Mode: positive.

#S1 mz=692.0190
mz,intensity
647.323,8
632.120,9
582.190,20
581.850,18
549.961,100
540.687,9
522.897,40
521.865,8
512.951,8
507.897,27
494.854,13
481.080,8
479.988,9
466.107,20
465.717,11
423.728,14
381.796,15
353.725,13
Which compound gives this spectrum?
Reads as inorganic or metal-containing ion. RT 50.1 min.

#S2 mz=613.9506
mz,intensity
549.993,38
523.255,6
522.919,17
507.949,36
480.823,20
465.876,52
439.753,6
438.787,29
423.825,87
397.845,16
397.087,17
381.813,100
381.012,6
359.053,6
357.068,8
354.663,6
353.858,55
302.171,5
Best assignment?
Reads as inorganic or metal-containing ion. RT 50.2 min.

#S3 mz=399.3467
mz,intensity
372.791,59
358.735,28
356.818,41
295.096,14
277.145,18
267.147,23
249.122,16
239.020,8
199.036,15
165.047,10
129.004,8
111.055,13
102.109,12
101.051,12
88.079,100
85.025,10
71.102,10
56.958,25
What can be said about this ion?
Tentative composition C24H47O4+. A better scan would help confirm this. Some main peaks are unassigned, so the spectrum may be mixed. RT 50.3 min.

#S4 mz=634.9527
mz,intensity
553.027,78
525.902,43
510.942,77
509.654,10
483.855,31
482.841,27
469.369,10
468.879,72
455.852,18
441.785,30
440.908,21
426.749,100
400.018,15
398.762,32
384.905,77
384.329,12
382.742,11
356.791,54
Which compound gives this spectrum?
Reads as inorganic or metal-containing ion. RT 50.3 min.

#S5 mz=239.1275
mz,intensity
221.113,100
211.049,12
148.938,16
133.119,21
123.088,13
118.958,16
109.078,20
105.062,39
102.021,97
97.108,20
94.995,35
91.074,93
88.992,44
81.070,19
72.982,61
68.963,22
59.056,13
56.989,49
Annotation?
No annotation. RT 50.1 min.

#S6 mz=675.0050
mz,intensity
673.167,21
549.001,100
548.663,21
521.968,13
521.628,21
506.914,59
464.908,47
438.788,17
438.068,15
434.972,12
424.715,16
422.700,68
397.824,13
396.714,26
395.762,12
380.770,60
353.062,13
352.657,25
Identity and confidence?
Reads as inorganic or metal-containing ion. RT 50.1 min.

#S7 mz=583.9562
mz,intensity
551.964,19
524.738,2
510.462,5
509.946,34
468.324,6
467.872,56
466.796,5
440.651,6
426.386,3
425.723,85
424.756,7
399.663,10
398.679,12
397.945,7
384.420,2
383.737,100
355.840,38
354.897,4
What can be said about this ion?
Reads as inorganic or metal-containing ion. RT 50.2 min.

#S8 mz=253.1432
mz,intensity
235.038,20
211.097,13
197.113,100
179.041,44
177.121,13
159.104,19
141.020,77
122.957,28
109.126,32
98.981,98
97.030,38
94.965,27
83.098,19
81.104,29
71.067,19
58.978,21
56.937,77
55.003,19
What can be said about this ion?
No annotation. RT 50.3 min.

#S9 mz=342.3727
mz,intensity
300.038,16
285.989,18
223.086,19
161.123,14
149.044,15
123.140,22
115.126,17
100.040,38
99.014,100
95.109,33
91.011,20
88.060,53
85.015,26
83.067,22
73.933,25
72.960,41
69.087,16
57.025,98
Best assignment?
Unknown. RT 50.1 min.

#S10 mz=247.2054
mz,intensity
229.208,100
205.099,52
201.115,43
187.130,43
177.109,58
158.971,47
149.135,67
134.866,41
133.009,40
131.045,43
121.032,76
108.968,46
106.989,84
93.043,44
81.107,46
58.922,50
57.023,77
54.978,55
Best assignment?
Unassigned. RT 50.0 min.

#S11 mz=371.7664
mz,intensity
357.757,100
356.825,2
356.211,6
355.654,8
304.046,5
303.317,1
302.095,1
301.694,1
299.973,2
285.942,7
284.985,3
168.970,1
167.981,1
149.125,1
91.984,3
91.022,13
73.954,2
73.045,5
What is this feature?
Reads as inorganic or metal-containing ion. RT 50.1 min.

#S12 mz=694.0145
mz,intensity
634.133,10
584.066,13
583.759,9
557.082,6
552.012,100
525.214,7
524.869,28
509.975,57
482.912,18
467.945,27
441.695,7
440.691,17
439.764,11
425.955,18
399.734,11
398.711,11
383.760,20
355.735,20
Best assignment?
Reads as inorganic or metal-containing ion. RT 50.0 min.

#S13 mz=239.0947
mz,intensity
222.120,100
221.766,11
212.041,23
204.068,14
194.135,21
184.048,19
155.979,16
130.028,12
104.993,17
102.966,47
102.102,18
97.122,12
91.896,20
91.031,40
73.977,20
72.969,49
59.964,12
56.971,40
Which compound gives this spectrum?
No confident match or formula. RT 50.1 min.

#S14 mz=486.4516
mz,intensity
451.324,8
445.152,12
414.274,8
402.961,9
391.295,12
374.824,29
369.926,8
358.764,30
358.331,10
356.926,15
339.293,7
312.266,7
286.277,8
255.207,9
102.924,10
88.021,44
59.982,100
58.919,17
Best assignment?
Tentative composition C29H60NO4+. Some main peaks are unassigned, so the spectrum may be mixed. RT 50.0 min.

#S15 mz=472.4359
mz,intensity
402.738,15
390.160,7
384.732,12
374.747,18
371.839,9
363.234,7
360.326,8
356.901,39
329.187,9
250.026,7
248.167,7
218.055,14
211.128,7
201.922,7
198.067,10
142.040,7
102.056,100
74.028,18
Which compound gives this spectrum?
Tentative composition C28H58NO4+. RT 50.2 min.

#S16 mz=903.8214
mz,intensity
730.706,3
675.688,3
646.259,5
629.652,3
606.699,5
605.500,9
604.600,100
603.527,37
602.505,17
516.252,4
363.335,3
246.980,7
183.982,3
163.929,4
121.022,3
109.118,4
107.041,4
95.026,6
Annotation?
Tentative composition C57H108NO6+. The selected precursor is its M+1 isotope peak. RT 50.1 min.

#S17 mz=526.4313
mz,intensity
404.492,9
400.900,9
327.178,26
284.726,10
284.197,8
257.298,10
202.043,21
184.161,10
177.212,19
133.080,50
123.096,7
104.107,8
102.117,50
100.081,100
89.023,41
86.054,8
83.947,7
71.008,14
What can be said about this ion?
Unassigned. RT 50.1 min.

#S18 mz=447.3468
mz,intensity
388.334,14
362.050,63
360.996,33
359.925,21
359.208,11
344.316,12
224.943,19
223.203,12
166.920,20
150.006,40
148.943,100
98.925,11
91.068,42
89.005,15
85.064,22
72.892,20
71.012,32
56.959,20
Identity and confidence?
Tentative composition C28H47O4+. Some main peaks are unassigned, so the spectrum may be mixed. RT 50.1 min.

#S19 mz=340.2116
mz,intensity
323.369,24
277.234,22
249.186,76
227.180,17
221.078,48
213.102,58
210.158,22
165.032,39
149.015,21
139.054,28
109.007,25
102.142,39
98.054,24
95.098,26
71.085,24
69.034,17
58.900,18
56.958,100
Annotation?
Tentative composition C18H30NO5+. RT 50.2 min.

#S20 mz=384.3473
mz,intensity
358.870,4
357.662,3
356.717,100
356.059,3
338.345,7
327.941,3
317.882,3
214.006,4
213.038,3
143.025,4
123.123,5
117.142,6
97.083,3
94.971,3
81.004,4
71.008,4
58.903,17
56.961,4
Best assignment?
Tentative composition C23H46NO3+. Some main peaks are unassigned, so the spectrum may be mixed. RT 50.2 min.

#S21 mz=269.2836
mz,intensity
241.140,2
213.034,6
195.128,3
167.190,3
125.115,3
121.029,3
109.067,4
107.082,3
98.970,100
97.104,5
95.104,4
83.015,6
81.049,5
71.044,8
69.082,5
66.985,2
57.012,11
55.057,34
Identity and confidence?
Tentative composition C18H37O+. Some main peaks are unassigned, so the spectrum may be mixed. RT 50.0 min.

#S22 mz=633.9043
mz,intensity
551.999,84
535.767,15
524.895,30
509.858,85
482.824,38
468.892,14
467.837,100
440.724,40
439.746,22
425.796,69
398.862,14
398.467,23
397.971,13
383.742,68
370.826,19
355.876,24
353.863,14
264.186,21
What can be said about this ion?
Reads as inorganic or metal-containing ion. RT 50.1 min.

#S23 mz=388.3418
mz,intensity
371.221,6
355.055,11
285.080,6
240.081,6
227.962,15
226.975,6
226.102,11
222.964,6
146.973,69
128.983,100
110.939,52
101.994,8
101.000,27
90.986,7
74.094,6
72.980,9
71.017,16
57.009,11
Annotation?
Tentative composition C22H46NO4+. A better scan would help confirm this. Some main peaks are unassigned, so the spectrum may be mixed. RT 50.1 min.

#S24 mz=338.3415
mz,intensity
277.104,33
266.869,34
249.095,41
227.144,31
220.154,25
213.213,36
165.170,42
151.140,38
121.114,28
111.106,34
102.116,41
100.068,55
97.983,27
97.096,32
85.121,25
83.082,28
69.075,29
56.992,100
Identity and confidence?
Tentative composition C22H44NO+. The call may need more than this one scan. Some main peaks are unassigned, so the spectrum may be mixed. RT 50.1 min.

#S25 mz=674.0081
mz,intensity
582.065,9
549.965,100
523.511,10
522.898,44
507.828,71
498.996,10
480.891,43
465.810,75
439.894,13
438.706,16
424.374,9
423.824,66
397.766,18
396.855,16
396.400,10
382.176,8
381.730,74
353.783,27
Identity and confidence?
Reads as inorganic or metal-containing ion. RT 50.1 min.

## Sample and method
Source: Homo sapiens
Instrument: Orbitrap Eclipse
Study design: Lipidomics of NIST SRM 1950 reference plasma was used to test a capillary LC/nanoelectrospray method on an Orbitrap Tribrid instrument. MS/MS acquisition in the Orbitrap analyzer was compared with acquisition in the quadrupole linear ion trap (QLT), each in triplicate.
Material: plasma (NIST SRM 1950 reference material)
Method: MS/MS in quadrupole linear ion trap
Title: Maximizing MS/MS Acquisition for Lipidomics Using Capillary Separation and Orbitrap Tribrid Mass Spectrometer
